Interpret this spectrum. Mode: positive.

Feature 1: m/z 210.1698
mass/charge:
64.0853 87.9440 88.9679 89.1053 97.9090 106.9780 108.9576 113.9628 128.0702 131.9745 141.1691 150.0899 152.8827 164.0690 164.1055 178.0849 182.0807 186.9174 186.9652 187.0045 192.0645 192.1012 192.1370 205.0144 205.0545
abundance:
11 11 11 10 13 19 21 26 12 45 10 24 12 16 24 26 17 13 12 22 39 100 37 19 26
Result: Tentative composition C9H24NO4+. This ion alone may not settle the call. It comes off at 1.8 min.

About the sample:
Source given for the study: environmental samples
MS platform: LTQ Orbitrap Elite
Material: sea spray aerosol on filter
Study: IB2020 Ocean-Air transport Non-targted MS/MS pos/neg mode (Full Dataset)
